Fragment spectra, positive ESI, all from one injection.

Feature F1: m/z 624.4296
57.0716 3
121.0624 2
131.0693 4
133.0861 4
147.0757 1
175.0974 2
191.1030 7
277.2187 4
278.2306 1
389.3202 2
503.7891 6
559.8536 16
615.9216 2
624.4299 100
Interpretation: By mass alone: 147.0757 C5H11N2O3+, 133.0861 C6H13O3+. Retention time: 2.7 min.

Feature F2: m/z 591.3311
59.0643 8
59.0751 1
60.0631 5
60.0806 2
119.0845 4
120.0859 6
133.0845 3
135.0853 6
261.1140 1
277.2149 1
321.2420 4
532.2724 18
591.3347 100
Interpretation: By mass alone: 119.0845 C9H11+, 60.0806 C3H10N+. Retention time: 2.8 min.

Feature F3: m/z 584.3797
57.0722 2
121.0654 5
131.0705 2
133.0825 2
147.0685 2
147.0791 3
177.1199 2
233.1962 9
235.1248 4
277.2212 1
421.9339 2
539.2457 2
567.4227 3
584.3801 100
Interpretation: By mass alone: 131.0705 C6H11O3+, 121.0654 C8H9O+. Retention time: 2.8 min.

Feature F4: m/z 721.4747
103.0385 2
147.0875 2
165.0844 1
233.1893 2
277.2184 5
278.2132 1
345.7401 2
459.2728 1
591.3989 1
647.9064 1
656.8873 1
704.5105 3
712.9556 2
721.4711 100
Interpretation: By mass alone: 103.0385 C4H7O3+. Retention time: 3.0 min.

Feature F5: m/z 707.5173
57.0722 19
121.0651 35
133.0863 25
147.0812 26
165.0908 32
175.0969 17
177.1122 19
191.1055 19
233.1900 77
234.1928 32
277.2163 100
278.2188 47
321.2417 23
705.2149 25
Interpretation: By mass alone: 133.0863 C6H13O3+, 121.0651 C8H9O+. Retention time: 3.1 min.

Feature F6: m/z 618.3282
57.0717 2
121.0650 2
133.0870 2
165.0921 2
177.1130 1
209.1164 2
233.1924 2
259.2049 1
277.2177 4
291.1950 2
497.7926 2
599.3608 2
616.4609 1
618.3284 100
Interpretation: By mass alone: 121.0650 C8H9O+. Retention time: 3.2 min.

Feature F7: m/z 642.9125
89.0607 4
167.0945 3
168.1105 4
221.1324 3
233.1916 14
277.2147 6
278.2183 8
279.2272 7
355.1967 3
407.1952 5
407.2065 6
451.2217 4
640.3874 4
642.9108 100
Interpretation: No confident match or formula. Retention time: 3.3 min.

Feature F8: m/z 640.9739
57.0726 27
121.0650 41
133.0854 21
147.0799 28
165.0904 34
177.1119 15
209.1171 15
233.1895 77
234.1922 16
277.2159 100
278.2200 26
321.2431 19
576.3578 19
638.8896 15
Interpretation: By mass alone: 121.0650 C8H9O+. Retention time: 3.3 min.

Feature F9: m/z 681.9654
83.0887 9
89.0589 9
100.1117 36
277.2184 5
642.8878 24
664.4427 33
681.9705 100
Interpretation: By mass alone: 100.1117 C6H14N+, 89.0589 C4H9O2+. Retention time: 3.3 min.

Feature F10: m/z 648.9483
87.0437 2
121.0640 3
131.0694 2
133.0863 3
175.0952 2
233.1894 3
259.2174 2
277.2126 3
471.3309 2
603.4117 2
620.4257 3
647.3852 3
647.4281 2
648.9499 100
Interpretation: By mass alone: 133.0863 C6H13O3+, 87.0437 C4H7O2+. Retention time: 3.4 min.

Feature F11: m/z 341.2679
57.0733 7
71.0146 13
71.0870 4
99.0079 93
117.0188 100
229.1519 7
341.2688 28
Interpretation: Likely Bis(2-ethylhexyl), CCCCC(CC)COC(=O)C=CC(=O)OCC(CC)CCCC (C20H36O4, [M+H]+). Class: Fatty Acyls. Retention time: 3.4 min.
Assigned peaks: 99.0079 = C4H3O3+; 117.0188 = C4H5O4+; 341.2688 = precursor
Structure candidates for C20H36O4 [M+H]+, most likely first: Bis(2-ethylhexyl), CCCCC(CC)COC(=O)C=CC(=O)OCC(CC)CCCC, p=79%; other, p=21%

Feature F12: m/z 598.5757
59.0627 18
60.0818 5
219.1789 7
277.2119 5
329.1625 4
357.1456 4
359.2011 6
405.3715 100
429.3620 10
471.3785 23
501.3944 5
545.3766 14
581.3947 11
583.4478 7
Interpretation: Ion formula probably C37H76NO4+. Retention time: 3.7 min.

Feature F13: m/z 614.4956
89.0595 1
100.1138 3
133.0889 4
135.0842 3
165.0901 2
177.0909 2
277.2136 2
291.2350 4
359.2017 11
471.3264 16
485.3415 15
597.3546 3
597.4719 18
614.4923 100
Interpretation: Candidate ion formulas, none certain: C33H69NNaO7+ (score 0.32, explains 69%). By mass alone: 89.0595 C4H9O2+. Retention time: 3.9 min.

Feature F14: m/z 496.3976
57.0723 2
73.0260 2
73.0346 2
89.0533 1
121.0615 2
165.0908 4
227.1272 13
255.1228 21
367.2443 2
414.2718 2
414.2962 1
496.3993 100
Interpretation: Candidate ion formulas, none certain: C29H54NO5+ (score 0.51, explains 49%). Under C29H54NO5+: main product ions: 255.1228 C13H19O5+, 227.1272 C12H19O4+, 165.0908 C10H13O2+. Retention time: 4.3 min.

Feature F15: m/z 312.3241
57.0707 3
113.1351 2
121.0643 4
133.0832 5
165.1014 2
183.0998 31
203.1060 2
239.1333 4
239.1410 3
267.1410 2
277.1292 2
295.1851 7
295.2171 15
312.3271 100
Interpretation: Ion formula probably C20H42NO+. The call may need more than this one scan. Retention time: 4.4 min.

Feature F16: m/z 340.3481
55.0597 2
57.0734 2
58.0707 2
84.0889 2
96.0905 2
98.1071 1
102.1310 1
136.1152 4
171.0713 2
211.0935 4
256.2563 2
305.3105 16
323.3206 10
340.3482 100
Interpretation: Losses from the precursor: NH3 to 323.3206, H2O + NH3 to 305.3105. Retention time: 4.5 min.

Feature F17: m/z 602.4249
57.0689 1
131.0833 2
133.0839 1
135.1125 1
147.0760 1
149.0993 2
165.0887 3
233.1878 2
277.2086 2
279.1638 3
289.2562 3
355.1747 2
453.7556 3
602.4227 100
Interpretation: By mass alone: 147.0760 C5H11N2O3+, 135.1125 C5H15N2O2+, 57.0689 C4H9+. Retention time: 4.6 min.

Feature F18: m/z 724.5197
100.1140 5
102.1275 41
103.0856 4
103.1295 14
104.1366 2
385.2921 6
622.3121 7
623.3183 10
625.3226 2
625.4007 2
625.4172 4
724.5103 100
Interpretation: By mass alone: 103.0856 C4H11N2O+, 102.1275 C6H16N+. Retention time: 4.6 min.

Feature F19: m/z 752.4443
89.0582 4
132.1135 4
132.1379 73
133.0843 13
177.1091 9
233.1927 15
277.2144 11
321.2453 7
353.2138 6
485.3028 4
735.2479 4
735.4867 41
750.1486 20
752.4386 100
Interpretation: By mass alone: 132.1379 C7H18NO+, 132.1135 C5H14N3O+. Retention time: 4.7 min.

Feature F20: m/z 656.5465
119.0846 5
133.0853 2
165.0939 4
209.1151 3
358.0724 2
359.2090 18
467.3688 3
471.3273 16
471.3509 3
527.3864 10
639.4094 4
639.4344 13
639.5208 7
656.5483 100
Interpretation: Losses from the precursor: NH3 to 639.5208. By mass alone: 119.0846 C9H11+. Retention time: 4.9 min.

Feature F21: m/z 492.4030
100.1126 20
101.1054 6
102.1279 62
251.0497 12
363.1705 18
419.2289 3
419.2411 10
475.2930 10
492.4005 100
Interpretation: Candidate ion formulas, none certain: C30H54NO4+ (score 0.59, explains 52%). The first would be C30H53NO4 as [M+H]+. Under C30H54NO4+: fragment formulas: 102.1279 C6H16N+, 100.1126 C6H14N+. Retention time: 4.9 min.

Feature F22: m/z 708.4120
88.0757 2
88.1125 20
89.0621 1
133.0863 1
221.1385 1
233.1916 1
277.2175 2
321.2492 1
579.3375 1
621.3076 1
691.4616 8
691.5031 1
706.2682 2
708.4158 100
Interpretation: By mass alone: 88.1125 C5H14N+, 88.0757 C4H10NO+. Retention time: 4.9 min.

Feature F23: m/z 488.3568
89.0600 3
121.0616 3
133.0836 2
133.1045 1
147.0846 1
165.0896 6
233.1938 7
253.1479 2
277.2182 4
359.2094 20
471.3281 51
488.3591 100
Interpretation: Ion formula probably C26H50NO7+. The call may need more than this one scan. Retention time: 5.0 min.
Assigned peaks: 471.3281 = C26H47O7+ (loss of NH3); 488.3591 = precursor
Structure candidates for C26H46O7 [M+NH4]+, most likely first: CC(C)(C)CC(C)(C)c1ccc(OCCOCCOCCOCCOCCOCCO)cc1, p=44%; other, p=56%

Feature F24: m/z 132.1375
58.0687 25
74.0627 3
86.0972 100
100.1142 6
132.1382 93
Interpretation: Ion formula probably C7H18NO+. The call may need more than this one scan. Retention time: 5.1 min.
Assigned peaks: 86.0972 = C5H12N+ (loss of C2H6O); 132.1382 = precursor

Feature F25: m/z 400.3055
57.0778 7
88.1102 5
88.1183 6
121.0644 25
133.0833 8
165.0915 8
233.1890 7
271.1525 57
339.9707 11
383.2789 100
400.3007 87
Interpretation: Candidate ion formulas, none certain: C22H42NO5+ (score 0.89, explains 62%). Under C22H42NO5+: main product ions: 383.2789 C22H39O5+, 271.1525 C14H23O5+, 165.0915 C10H13O2+, 121.0644 C8H9O+. Losses from the precursor: NH3 to 383.2789. Retention time: 5.1 min.

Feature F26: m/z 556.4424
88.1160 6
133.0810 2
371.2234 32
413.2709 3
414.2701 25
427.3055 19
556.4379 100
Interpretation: Ion formula probably C28H62NO9+. Retention time: 5.2 min.

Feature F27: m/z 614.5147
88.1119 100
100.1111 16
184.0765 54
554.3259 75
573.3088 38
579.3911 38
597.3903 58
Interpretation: By mass alone: 100.1111 C6H14N+, 88.1119 C5H14N+. Retention time: 5.6 min.

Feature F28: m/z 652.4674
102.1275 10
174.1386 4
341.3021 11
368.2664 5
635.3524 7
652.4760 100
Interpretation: Tentatively eldacimibe, CCCCCCN(Cc1ccc(CC(C)(C)C)cc1)C(Nc1cc(C(C)(C)C)c(O)c(C(C)(C)C)c1)=C1C(=O)OC(C)(C)OC1=O (C39H58N2O5, [M+NH4]+). Retention time: 5.7 min.
Assigned peaks: 102.1275 = C6H16N+; 368.2664 = C20H36N2O4+•

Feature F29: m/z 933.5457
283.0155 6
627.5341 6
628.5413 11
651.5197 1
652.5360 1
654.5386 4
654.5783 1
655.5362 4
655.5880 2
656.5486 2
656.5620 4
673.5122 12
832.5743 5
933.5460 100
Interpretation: Ion C49H83NaO13P+, likely [M+Na]+ of C49H83O13P; structure open. Retention time: 5.7 min.

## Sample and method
Sample origin: Rattus norvegicus
Study design: Rats selectively bred for low (LCR) or high (HCR) running capacity were sampled at rest or after 10 minutes of exercise. Mitochondria isolated from gastrocnemius muscle were profiled by lipidomics-style LC-MS. The design compares exercise versus rest and the two lines.
Strain: high capacity runner (HCR)
Material: isolated skeletal muscle mitochondria (gastrocnemius)
Treatment: rest (no exercise)
Method: positive mode
Project: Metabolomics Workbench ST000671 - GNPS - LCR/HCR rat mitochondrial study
